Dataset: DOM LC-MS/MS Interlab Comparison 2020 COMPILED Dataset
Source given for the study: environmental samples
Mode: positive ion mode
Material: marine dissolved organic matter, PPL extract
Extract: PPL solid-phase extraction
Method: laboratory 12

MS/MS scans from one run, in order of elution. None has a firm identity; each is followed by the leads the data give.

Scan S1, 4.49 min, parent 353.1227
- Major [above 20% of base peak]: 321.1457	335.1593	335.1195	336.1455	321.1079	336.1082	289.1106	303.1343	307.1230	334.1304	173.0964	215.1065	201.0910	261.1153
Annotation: Ion C17H21O8+, likely [M+H]+ of C17H20O8; structure open.

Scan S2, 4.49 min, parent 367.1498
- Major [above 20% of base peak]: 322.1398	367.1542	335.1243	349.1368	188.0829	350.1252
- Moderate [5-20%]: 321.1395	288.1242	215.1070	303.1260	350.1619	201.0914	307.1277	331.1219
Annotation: Neutral losses: NH3 to 350.1252, CH4O to 335.1243. No confident formula. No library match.

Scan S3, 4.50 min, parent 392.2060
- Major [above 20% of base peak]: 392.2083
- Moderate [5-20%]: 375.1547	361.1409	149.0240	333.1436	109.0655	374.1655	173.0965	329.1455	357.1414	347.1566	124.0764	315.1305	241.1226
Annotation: Tentative composition C21H30NO6+. Confidence 0.53.
Peak assignments: m/z 392.2083 C21H30NO6+ (precursor); m/z 241.1226 C16H17O2+; m/z 173.0965 C12H13O+; m/z 149.0240 C8H5O3+; m/z 124.0764 C7H10NO+; m/z 109.0655 C7H9O+

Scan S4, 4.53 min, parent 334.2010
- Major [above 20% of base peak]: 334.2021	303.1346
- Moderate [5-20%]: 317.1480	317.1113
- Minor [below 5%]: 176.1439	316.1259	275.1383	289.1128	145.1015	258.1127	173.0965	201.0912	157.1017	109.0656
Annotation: Tentative composition C19H28NO4+.

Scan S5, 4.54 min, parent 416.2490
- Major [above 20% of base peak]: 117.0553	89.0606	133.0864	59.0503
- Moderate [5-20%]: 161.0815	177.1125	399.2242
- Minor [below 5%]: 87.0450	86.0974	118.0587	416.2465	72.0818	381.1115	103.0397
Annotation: [M+NH4]+ of C17H34O10; best candidate, uncertain: COC(=O)COCCOCCOCCOCCOCCOCCOCCO. Class: Carboxylic acids and derivatives. Confidence 0.69.
Peak assignments: m/z 416.2465 C17H38NO10+ (precursor); m/z 399.2242 C17H35O10+; m/z 177.1125 C8H17O4+; m/z 161.0815 C7H13O4+; m/z 117.0553 C5H9O3+; m/z 89.0606 C4H9O2+; m/z 87.0450 C4H7O2+; m/z 59.0503 C3H7O+
Possible structures for C17H34O10 [M+NH4]+ (probability): COC(=O)COCCOCCOCCOCCOCCOCCOCCO (69%); O=C(O)CCOCCOCCOCCOCCOCCOCCOCCO (4%); something else (27%)

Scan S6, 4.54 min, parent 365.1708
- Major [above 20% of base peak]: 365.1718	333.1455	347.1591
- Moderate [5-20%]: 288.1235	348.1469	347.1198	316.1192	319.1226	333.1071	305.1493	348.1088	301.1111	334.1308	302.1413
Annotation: Tentative composition C18H25N2O6+. Confidence 0.72.
Peak assignments: m/z 365.1718 C18H25N2O6+ (precursor); m/z 348.1469 C18H22NO6+; m/z 334.1308 C17H20NO6+; m/z 333.1455 C17H21N2O5+; m/z 316.1192 C17H18NO5+; m/z 302.1413 C17H20NO4+; m/z 288.1235 C16H18NO4+

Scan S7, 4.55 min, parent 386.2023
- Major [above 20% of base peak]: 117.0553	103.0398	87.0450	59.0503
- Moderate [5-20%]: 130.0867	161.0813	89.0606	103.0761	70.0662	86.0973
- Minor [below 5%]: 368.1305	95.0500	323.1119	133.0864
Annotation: Ion C15H32NO10+, likely [M+NH4]+ of C15H28O10; structure open. Confidence 0.75.
Peak assignments: m/z 161.0813 C7H13O4+; m/z 117.0553 C5H9O3+; m/z 103.0761 C5H11O2+; m/z 103.0398 C4H7O3+; m/z 95.0500 C6H7O+; m/z 89.0606 C4H9O2+; m/z 87.0450 C4H7O2+; m/z 59.0503 C3H7O+
Possible structures for C15H28O10 [M+NH4]+ (probability): COC(=O)COCCOCCOCCOCCOCCOCC(=O)O (20%); something else (80%)

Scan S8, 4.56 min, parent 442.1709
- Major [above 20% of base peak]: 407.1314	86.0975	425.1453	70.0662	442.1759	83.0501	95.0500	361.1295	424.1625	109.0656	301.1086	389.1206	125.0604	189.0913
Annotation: Composition C20H28NO10+; not identified further. Confidence 1.00.
Peak assignments: m/z 442.1759 C20H28NO10+ (precursor); m/z 425.1453 C20H25O10+; m/z 424.1625 C20H26NO9+; m/z 361.1295 C19H21O7+; m/z 301.1086 C17H17O5+; m/z 189.0913 C12H13O2+; m/z 125.0604 C7H9O2+; m/z 109.0656 C7H9O+; m/z 95.0500 C6H7O+; m/z 83.0501 C5H7O+

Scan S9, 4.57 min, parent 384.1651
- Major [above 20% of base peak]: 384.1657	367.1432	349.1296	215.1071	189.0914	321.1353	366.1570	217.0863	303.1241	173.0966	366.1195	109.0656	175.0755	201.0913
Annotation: Composition C18H26NO8+; not identified further. Confidence 1.00.
Peak assignments: m/z 384.1657 C18H26NO8+ (precursor); m/z 366.1570 C18H24NO7+; m/z 349.1296 C18H21O7+; m/z 321.1353 C17H21O6+; m/z 303.1241 C17H19O5+; m/z 217.0863 C13H13O3+; m/z 215.1071 C14H15O2+; m/z 201.0913 C13H13O2+; m/z 189.0914 C12H13O2+; m/z 175.0755 C11H11O2+; m/z 173.0966 C12H13O+; m/z 109.0656 C7H9O+

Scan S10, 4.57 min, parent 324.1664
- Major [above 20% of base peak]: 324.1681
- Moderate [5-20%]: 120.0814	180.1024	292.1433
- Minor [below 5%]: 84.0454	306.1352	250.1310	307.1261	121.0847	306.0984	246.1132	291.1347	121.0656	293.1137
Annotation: Fragments with one fitting formula: 121.0656 C8H9O+, 120.0814 C8H10N+, 84.0454 C4H6NO+. Commonly read as 120.0814 (phenylalanine immonium), 84.0454 (glutamate or glutamine fragment), though other structures fit. No confident formula. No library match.

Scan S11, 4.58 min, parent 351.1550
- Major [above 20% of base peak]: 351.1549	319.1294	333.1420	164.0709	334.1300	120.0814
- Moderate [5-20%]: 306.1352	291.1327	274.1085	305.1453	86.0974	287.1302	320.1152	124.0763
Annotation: Tentative composition C17H23N2O6+. Confidence 0.67.
Peak assignments: m/z 351.1549 C17H23N2O6+ (precursor); m/z 334.1300 C17H20NO6+; m/z 320.1152 C16H18NO6+; m/z 319.1294 C16H19N2O5+; m/z 306.1352 C16H20NO5+; m/z 274.1085 C15H16NO4+; m/z 164.0709 C9H10NO2+; m/z 124.0763 C7H10NO+; m/z 120.0814 C8H10N+; m/z 86.0974 C5H12N+

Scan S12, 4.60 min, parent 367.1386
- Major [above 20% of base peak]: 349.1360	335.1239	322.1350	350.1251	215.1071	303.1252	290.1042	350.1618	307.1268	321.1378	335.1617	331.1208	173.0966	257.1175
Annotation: Tentative composition C18H23O8+. A better scan would help confirm this.

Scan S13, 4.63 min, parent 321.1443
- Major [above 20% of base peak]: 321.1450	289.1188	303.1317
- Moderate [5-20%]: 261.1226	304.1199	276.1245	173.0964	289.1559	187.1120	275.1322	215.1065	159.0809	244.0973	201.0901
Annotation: Tentative composition C16H21N2O5+. Confidence 0.87.
Peak assignments: m/z 321.1450 C16H21N2O5+ (precursor); m/z 304.1199 C16H18NO5+; m/z 289.1188 C15H17N2O4+; m/z 276.1245 C15H18NO4+; m/z 244.0973 C14H14NO3+; m/z 187.1120 C13H15O+; m/z 173.0964 C12H13O+; m/z 159.0809 C11H11O+

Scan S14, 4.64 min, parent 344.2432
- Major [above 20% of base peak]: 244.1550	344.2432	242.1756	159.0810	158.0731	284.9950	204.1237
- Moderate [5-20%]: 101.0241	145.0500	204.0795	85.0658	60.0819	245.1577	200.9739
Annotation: Tentative composition C18H34NO5+. Confidence 0.75.
Peak assignments: m/z 344.2432 C18H34NO5+ (precursor); m/z 244.1550 C12H22NO4+; m/z 242.1756 C13H24NO3+; m/z 204.1237 C9H18NO4+; m/z 159.0810 C11H11O+; m/z 158.0731 C11H10O+•; m/z 145.0500 C6H9O4+; m/z 101.0241 C4H5O3+; m/z 85.0658 C5H9O+; m/z 60.0819 C3H10N+

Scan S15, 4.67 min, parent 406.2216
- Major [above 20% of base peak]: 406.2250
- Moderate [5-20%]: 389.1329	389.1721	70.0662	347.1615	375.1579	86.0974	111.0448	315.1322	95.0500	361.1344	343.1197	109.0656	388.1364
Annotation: Tentative composition C22H32NO6+. Confidence 0.90.
Peak assignments: m/z 406.2250 C22H32NO6+ (precursor); m/z 111.0448 C6H7O2+; m/z 109.0656 C7H9O+; m/z 95.0500 C6H7O+

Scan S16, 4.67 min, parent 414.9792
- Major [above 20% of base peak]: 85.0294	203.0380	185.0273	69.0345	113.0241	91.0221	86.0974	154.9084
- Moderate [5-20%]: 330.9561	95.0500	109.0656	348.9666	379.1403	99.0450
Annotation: Fragments with one fitting formula: 113.0241 C5H5O3+, 109.0656 C7H9O+, 99.0450 C5H7O2+, 95.0500 C6H7O+, 86.0974 C5H12N+, 85.0294 C4H5O2+. Commonly read as 86.0974 (leucine or isoleucine immonium), though other structures fit. No confident formula. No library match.

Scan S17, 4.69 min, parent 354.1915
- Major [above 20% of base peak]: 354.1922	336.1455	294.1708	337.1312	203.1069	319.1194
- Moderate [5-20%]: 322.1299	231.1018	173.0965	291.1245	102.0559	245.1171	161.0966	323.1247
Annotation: Probably not a sample metabolite as such: calcium adduct ion, CaC12H32N3O6+. Confidence 0.63.

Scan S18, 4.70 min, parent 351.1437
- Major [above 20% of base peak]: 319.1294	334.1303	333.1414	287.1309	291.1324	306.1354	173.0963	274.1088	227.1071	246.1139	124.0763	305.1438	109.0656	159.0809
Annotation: Fragments with one fitting formula: 124.0763 C7H10NO+, 109.0656 C7H9O+. No confident formula. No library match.

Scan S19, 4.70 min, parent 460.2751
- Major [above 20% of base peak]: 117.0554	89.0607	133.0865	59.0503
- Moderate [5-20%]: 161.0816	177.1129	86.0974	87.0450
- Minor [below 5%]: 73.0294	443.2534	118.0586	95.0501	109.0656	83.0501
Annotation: Likely COC(=O)COCCOCCOCCOCCOCCOCCOCCOCCO (C19H38O11, [M+NH4]+). Class: Carboxylic acids and derivatives. Confidence 0.71.
Peak assignments: m/z 177.1129 C8H17O4+; m/z 161.0816 C7H13O4+; m/z 117.0554 C5H9O3+; m/z 89.0607 C4H9O2+; m/z 87.0450 C4H7O2+; m/z 59.0503 C3H7O+
Possible structures for C19H38O11 [M+NH4]+ (probability): COC(=O)COCCOCCOCCOCCOCCOCCOCCOCCO (71%); O=C(O)CCOCCOCCOCCOCCOCCOCCOCCOCCO (5%); something else (24%)

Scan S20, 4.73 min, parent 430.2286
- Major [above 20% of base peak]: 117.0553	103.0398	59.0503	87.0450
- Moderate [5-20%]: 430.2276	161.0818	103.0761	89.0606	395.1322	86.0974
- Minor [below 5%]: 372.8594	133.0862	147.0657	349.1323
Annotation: [M+NH4]+ of C17H32O11; best candidate, uncertain: COC(=O)COCCOCCOCCOCCOCCOCCOCC(=O)O. Confidence 0.53.
Peak assignments: m/z 430.2276 C17H36NO11+ (precursor); m/z 161.0818 C7H13O4+; m/z 117.0553 C5H9O3+; m/z 103.0761 C5H11O2+; m/z 103.0398 C4H7O3+; m/z 89.0606 C4H9O2+; m/z 87.0450 C4H7O2+; m/z 59.0503 C3H7O+
Possible structures for C17H32O11 [M+NH4]+ (probability): COC(=O)COCCOCCOCCOCCOCCOCCOCC(=O)O (53%); something else (47%)

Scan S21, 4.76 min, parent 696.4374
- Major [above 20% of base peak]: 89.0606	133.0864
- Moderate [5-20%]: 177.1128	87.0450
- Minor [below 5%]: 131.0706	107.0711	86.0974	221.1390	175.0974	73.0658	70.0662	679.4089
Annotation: Likely HO-PEG15-OH, OCCOCCOCCOCCOCCOCCOCCOCCOCCOCCOCCOCCOCCOCCOCCO (C30H62O16, [M+NH4]+). Class: Organooxygen compounds. Confidence 0.88.
Peak assignments: m/z 177.1128 C8H17O4+; m/z 131.0706 C6H11O3+; m/z 107.0711 C4H11O3+; m/z 89.0606 C4H9O2+; m/z 87.0450 C4H7O2+
Possible structures for C30H62O16 [M+NH4]+ (probability): HO-PEG15-OH, OCCOCCOCCOCCOCCOCCOCCOCCOCCOCCOCCOCCOCCOCCOCCO (88%); something else (12%)

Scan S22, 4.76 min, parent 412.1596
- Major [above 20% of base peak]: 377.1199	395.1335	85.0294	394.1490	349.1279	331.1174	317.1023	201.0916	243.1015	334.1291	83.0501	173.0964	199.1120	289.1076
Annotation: Composition C19H26NO9+; not identified further. Confidence 0.98.
Peak assignments: m/z 334.1291 C17H20NO6+; m/z 317.1023 C17H17O6+; m/z 289.1076 C16H17O5+; m/z 201.0916 C13H13O2+; m/z 199.1120 C14H15O+; m/z 173.0964 C12H13O+; m/z 85.0294 C4H5O2+; m/z 83.0501 C5H7O+

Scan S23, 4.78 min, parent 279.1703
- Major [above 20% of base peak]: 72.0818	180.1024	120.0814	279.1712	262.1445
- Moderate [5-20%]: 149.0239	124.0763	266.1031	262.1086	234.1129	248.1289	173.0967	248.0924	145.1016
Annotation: Tentatively COC(=O)C(Cc1ccccc1)NC(=O)C(N)C(C)C or a related isomer (C15H22N2O3, [M+H]+). Class: Carboxylic acids and derivatives. Confidence 0.64.
Peak assignments: m/z 279.1712 C15H23N2O3+ (precursor); m/z 262.1445 C15H20NO3+; m/z 248.1289 C14H18NO3+; m/z 234.1129 C13H16NO3+; m/z 180.1024 C10H14NO2+; m/z 173.0967 C12H13O+; m/z 149.0239 C8H5O3+; m/z 124.0763 C7H10NO+; m/z 120.0814 C8H10N+; m/z 72.0818 C4H10N+
Possible structures for C15H22N2O3 [M+H]+ (probability): COC(=O)C(Cc1ccccc1)NC(=O)C(N)C(C)C (64%); something else (36%)

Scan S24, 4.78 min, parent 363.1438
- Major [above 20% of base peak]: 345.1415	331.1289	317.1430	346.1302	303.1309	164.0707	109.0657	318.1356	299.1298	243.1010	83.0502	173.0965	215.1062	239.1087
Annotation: Ion C19H23O7+, likely [M+H]+ of C19H22O7; structure open. Confidence 0.96.
Peak assignments: m/z 299.1298 C18H19O4+; m/z 239.1087 C16H15O2+; m/z 173.0965 C12H13O+; m/z 109.0657 C7H9O+; m/z 83.0502 C5H7O+
Possible structures for C19H22O7 [M+H]+ (probability): Nagilactone C, CC(C)c1oc(=O)cc2c1C(O)C1OC(=O)C3(C)C(O)C4OC4C2(C)C13 (10%); something else (90%)

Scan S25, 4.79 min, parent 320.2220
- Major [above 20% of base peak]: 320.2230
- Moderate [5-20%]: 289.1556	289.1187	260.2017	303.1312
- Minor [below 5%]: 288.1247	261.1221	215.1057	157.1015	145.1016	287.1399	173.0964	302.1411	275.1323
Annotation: Tentative composition C19H30NO3+.

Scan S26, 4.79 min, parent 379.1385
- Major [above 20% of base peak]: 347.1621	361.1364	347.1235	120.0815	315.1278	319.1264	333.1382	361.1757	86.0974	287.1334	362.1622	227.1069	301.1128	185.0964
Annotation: Fragments with one fitting formula: 120.0815 C8H10N+, 86.0974 C5H12N+. Commonly read as 120.0815 (phenylalanine immonium), 86.0974 (leucine or isoleucine immonium), though other structures fit. No confident formula. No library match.

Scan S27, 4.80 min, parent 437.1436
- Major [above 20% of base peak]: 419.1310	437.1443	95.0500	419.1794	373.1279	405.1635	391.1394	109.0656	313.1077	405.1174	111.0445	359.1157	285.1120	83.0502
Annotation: Ion C21H25O10+, likely [M+H]+ of C21H24O10; structure open. Confidence 0.91.
Peak assignments: m/z 437.1443 C21H25O10+ (precursor); m/z 391.1394 C20H23O8+; m/z 359.1157 C19H19O7+; m/z 313.1077 C18H17O5+; m/z 111.0445 C6H7O2+; m/z 109.0656 C7H9O+; m/z 95.0500 C6H7O+; m/z 83.0502 C5H7O+

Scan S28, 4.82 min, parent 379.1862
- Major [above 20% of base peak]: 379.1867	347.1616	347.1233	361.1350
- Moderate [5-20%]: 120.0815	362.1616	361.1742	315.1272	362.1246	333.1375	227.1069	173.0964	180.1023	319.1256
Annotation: Neutral losses: NH3 to 362.1616, CH4O to 347.1616. Fragments with one fitting formula: 120.0815 C8H10N+. Commonly read as 120.0815 (phenylalanine immonium), though other structures fit. No confident formula. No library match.

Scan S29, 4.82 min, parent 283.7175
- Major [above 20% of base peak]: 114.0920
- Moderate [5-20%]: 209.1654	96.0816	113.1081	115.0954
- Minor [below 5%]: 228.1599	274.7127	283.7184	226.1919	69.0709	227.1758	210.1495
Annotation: No confident formula. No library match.
